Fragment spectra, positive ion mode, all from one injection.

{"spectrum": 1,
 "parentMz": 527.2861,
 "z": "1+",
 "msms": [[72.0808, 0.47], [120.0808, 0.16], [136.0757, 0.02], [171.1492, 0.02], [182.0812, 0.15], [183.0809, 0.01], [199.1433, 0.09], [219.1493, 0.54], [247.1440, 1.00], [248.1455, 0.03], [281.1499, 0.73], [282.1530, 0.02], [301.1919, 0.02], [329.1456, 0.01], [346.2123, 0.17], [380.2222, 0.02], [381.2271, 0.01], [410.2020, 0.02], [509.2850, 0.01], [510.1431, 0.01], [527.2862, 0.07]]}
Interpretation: Tentatively Bilaid B, CC(C)C(NC(=O)C(N)Cc1ccccc1)C(=O)NC(C(=O)NC(Cc1ccc(O)cc1)C(=O)O)C(C)C or a related isomer (C28H38N4O6, [M+H]+). Class: Carboxylic acids and derivatives. (p = 0.64). RT 4.2 min.
Assigned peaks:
- 527.2862 = precursor
- 346.2123 = C19H28N3O3+ (C9H11NO3 lost)
- 281.1499 = C14H21N2O4+
- 247.1440 = C14H19N2O2+
- 219.1493 = C13H19N2O+
- 199.1433 = C10H19N2O2+
- 182.0812 = C9H12NO3+
- 120.0808 = C8H10N+
- 72.0808 = C4H10N+
Structure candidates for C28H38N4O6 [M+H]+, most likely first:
- Bilaid B, CC(C)C(NC(=O)C(N)Cc1ccccc1)C(=O)NC(C(=O)NC(Cc1ccc(O)cc1)C(=O)O)C(C)C 0.64
- other 0.36

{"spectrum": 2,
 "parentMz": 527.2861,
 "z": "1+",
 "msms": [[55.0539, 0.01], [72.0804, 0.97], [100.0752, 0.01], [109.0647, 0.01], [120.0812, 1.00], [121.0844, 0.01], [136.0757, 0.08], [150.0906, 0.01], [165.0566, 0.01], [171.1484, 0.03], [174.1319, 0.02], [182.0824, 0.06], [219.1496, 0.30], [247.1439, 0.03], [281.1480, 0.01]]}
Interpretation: Tentatively Val-Phe-Val-Tyr, CC(C)C(N)C(=O)NC(Cc1ccccc1)C(=O)NC(C(=O)NC(Cc1ccc(O)cc1)C(=O)O)C(C)C or a related isomer (C28H38N4O6, [M+H]+). (p = 0.52). RT 4.2 min.
Assigned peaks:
- 219.1496 = C13H19N2O+
- 136.0757 = C8H10NO+
- 120.0812 = C8H10N+
- 72.0804 = C4H10N+
Structure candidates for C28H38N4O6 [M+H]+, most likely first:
- Bilaid B, CC(C)C(NC(=O)C(N)Cc1ccccc1)C(=O)NC(C(=O)NC(Cc1ccc(O)cc1)C(=O)O)C(C)C 0.30
- Val-Phe-Val-Tyr, CC(C)C(N)C(=O)NC(Cc1ccccc1)C(=O)NC(C(=O)NC(Cc1ccc(O)cc1)C(=O)O)C(C)C 0.10
- other 0.60

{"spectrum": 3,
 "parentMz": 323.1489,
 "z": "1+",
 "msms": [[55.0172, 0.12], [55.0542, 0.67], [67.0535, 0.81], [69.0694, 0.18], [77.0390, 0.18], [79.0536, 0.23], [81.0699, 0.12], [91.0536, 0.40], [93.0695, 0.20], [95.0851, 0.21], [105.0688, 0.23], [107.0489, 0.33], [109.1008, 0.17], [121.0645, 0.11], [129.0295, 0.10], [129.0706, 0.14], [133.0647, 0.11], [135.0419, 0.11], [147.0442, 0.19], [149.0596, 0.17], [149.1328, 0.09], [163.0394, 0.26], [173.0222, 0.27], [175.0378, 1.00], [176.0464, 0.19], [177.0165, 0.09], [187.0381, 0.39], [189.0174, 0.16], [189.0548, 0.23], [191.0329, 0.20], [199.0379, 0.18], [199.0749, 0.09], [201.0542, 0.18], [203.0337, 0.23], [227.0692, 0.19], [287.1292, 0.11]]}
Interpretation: Likely metal adduct ion. (p = 0.61). RT 4.2 min.

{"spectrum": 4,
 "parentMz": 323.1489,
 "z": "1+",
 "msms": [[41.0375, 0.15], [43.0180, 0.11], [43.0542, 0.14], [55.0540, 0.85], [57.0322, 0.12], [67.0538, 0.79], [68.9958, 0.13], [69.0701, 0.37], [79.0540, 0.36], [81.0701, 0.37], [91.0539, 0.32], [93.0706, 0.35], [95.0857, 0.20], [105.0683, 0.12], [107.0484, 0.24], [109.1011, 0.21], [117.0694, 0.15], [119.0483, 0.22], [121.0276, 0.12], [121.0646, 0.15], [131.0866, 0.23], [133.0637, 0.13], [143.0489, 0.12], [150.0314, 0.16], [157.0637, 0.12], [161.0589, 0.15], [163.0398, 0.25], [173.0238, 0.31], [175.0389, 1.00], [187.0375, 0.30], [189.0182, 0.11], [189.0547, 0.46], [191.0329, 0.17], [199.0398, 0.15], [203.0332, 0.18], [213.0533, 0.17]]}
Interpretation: Likely metal adduct ion. (p = 0.61). RT 4.2 min.

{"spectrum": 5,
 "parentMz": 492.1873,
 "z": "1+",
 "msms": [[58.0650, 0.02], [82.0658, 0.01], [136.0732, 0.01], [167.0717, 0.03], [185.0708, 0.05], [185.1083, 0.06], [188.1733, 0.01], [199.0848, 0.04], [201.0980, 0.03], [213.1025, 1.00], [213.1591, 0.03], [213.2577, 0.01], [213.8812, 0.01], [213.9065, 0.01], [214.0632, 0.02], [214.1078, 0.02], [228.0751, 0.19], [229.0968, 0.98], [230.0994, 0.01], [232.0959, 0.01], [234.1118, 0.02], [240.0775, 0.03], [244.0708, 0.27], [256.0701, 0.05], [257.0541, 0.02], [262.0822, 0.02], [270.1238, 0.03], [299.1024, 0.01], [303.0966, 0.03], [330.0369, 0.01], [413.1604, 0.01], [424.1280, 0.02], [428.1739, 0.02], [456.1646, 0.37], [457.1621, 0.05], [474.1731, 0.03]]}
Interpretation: Ion C25H26N5O6+, likely [M+H]+ of C25H25N5O6; structure open. Class: Diazanaphthalenes. This scan alone may not settle the call. (p = 0.88). RT 4.2 min.
Assigned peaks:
- 244.0708 = C12H10N3O3+
- 229.0968 = C13H13N2O2+
- 213.1025 = C13H13N2O+
- 185.0708 = C11H9N2O+
Structure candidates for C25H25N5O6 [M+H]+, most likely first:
- CC1(CO)NC2N(C1=O)c1ccccc1C2(O)CC1C(=O)NC(C)(O)c2nc3ccccc3c(=O)n21 (in silico) 0.10
- other 0.90

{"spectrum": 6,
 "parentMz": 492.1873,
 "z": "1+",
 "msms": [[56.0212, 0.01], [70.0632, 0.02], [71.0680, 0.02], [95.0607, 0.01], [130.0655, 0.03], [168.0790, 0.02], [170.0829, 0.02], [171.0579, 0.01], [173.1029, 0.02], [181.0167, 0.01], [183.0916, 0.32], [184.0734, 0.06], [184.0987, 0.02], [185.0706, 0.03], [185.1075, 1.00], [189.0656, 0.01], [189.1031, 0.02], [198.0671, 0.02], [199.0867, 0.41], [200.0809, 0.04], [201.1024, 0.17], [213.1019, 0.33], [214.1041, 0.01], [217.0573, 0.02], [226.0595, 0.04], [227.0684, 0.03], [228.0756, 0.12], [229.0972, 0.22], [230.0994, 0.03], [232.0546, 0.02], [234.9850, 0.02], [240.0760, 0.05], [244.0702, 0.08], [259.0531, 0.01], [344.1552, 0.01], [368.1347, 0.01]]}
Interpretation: Ion formula C25H26N5O6+; adduct and structure open. Class: Diazanaphthalenes. This scan alone may not settle the call. (p = 0.96). RT 4.2 min.
Assigned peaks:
- 240.0760 = C13H10N3O2+
- 229.0972 = C13H13N2O2+
- 228.0756 = C12H10N3O2+
- 213.1019 = C13H13N2O+
- 201.1024 = C12H13N2O+
- 200.0809 = C11H10N3O+
- 199.0867 = C12H11N2O+
- 185.1075 = C12H13N2+
- 183.0916 = C12H11N2+

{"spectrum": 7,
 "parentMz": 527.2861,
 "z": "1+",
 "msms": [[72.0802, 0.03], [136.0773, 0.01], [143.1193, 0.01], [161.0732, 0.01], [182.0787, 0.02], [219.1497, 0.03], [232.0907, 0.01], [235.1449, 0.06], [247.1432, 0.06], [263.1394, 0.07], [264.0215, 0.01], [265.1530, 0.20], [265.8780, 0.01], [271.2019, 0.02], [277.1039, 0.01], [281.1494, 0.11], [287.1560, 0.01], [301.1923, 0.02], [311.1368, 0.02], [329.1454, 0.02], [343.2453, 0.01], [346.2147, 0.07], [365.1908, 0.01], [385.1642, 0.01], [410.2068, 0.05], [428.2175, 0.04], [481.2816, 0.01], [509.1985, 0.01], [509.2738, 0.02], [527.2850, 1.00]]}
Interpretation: Ion C28H39N4O6+, likely [M+H]+ of C28H38N4O6; structure open. (p = 0.95). RT 4.2 min.
Assigned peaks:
- 527.2850 = precursor
- 481.2816 = C27H37N4O4+ (CH2O2 lost)
- 428.2175 = C23H30N3O5+ (C5H9NO lost)
- 410.2068 = C23H28N3O4+ (C5H11NO2 lost)
- 329.1454 = C13H21N4O6+ (C15H18 lost)
- 281.1494 = C14H21N2O4+
- 271.2019 = C14H27N2O3+
- 263.1394 = C14H19N2O3+
- 247.1432 = C14H19N2O2+
- 235.1449 = C13H19N2O2+
- 219.1497 = C13H19N2O+
- 72.0802 = C4H10N+
Structure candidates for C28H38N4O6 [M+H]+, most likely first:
- CC(C)C(N)C(=O)NC(Cc1ccc(O)cc1)C(=O)NC(Cc1ccccc1)C(=O)NC(C(=O)O)C(C)C (in silico) 0.18
- other 0.82

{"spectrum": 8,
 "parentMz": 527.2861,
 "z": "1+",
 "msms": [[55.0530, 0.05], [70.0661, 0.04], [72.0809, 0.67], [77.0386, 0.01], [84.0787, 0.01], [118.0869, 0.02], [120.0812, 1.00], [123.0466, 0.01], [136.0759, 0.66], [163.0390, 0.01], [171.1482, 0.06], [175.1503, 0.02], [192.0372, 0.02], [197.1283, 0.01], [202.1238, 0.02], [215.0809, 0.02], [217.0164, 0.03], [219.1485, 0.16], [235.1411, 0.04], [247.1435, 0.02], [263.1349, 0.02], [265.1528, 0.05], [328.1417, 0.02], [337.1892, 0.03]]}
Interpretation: Tentatively Val-Phe-Val-Tyr, CC(C)C(N)C(=O)NC(Cc1ccccc1)C(=O)NC(C(=O)NC(Cc1ccc(O)cc1)C(=O)O)C(C)C or a related isomer (C28H38N4O6, [M+H]+). (p = 0.52). RT 4.2 min.
Assigned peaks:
- 219.1485 = C13H19N2O+
- 171.1482 = C9H19N2O+
- 136.0759 = C8H10NO+
- 120.0812 = C8H10N+
- 72.0809 = C4H10N+
Structure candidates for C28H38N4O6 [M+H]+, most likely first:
- Bilaid B, CC(C)C(NC(=O)C(N)Cc1ccccc1)C(=O)NC(C(=O)NC(Cc1ccc(O)cc1)C(=O)O)C(C)C 0.30
- Val-Phe-Val-Tyr, CC(C)C(N)C(=O)NC(Cc1ccccc1)C(=O)NC(C(=O)NC(Cc1ccc(O)cc1)C(=O)O)C(C)C 0.10
- other 0.60

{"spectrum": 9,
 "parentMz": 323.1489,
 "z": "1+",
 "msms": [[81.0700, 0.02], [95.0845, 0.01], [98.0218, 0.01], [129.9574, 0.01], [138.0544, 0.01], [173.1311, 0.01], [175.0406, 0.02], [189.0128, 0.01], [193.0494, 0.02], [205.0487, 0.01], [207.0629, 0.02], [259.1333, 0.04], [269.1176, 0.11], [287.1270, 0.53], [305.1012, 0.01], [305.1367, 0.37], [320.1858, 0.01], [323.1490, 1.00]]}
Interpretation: Ion C17H23O6+, likely [M+H]+ of C17H22O6; structure open. (p = 0.87). RT 4.3 min.
Assigned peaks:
- 323.1490 = precursor
- 287.1270 = C17H19O4+ (2 H2O lost)
- 269.1176 = C17H17O3+ (3 H2O lost)
- 259.1333 = C16H19O3+ (CH2O2 + H2O lost)
- 81.0700 = C6H9+

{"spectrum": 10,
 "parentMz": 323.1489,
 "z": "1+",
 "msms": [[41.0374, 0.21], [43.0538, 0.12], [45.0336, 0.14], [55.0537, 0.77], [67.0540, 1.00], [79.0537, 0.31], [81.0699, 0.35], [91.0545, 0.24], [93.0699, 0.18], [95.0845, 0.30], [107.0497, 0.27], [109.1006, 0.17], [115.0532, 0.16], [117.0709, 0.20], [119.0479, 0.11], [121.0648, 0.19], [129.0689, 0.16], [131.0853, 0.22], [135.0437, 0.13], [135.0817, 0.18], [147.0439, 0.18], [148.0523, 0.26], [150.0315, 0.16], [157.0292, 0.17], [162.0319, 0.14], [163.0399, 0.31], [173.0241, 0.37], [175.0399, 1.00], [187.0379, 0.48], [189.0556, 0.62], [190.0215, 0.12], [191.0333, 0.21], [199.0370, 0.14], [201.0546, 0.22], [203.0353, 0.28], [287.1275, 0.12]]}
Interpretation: Likely metal adduct ion. (p = 0.61). RT 4.3 min.

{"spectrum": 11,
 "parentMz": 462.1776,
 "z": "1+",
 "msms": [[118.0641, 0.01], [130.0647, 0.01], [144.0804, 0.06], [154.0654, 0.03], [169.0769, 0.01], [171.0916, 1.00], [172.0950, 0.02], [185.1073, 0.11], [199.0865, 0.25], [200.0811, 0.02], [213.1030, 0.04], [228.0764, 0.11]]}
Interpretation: Best ion formula, uncertain: C24H24N5O5+. Class: Diazanaphthalenes. (p = 0.89). RT 4.3 min.
Assigned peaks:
- 228.0764 = C12H10N3O2+
- 199.0865 = C12H11N2O+
- 185.1073 = C12H13N2+
- 171.0916 = C11H11N2+
- 144.0804 = C10H10N+

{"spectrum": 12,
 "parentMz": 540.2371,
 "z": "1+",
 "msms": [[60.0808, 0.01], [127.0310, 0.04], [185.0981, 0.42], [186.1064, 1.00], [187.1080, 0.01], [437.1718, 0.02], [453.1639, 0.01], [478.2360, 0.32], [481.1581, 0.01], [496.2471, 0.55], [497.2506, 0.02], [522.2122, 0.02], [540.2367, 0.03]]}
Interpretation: Precursor loses CO2 to 496.2471. Tentative formulas, best first: C25H38N3O8S+ (79% of fragment height). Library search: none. RT 4.3 min.

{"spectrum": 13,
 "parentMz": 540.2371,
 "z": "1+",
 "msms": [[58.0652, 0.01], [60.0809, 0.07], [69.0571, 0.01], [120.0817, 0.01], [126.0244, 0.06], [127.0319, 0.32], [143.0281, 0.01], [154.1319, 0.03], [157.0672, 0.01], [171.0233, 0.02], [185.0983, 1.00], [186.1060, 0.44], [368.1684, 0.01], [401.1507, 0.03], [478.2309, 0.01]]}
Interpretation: By mass alone: 60.0809 C3H10N+. Tentative formulas, best first: C25H38N3O8S+ (90% of fragment height). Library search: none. RT 4.3 min.

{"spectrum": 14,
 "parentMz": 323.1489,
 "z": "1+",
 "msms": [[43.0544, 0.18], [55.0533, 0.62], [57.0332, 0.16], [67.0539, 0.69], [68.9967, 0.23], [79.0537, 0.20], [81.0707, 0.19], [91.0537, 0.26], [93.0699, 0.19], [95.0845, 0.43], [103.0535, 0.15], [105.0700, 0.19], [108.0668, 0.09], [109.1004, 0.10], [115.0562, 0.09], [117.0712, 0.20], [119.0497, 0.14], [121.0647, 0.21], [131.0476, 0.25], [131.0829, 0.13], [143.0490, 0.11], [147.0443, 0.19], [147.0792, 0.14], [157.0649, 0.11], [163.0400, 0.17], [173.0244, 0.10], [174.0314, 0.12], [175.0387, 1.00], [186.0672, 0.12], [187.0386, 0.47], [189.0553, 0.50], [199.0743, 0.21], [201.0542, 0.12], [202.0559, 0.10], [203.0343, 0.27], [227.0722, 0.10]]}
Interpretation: Likely metal adduct ion. (p = 0.61). RT 4.3 min.

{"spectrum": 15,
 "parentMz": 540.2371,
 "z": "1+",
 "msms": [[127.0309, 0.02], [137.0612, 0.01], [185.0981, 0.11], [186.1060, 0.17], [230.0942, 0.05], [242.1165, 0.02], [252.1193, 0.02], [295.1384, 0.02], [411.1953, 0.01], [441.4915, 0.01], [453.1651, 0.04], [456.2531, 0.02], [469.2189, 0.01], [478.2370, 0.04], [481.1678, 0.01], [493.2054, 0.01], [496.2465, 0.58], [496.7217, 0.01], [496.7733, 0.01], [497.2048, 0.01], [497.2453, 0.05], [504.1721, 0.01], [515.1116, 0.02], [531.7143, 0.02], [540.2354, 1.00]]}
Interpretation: Precursor loses CO2 to 496.2465. Tentative formulas, best first: C25H38N3O8S+ (69% of fragment height). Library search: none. RT 4.3 min.

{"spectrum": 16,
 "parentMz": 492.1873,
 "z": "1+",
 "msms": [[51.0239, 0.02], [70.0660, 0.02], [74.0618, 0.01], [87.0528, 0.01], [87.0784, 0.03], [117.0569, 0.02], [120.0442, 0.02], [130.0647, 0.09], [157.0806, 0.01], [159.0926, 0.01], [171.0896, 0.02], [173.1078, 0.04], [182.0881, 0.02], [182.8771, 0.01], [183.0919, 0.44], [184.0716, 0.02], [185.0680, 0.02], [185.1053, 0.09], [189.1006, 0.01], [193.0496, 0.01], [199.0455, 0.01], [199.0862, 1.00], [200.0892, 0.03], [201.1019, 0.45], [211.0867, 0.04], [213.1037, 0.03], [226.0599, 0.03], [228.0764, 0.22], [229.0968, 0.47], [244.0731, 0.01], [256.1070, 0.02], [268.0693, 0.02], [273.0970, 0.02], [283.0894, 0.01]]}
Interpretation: Ion formula C25H26N5O6+; adduct and structure open. This scan alone may not settle the call. (p = 0.96). RT 4.3 min.
Assigned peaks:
- 229.0968 = C13H13N2O2+
- 228.0764 = C12H10N3O2+
- 201.1019 = C12H13N2O+
- 199.0862 = C12H11N2O+
- 183.0919 = C12H11N2+
- 130.0647 = C9H8N+

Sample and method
Sample origin: Penicillium atrosanguineum
Acquired on: 6545 Q-TOF LC/MS
Preparation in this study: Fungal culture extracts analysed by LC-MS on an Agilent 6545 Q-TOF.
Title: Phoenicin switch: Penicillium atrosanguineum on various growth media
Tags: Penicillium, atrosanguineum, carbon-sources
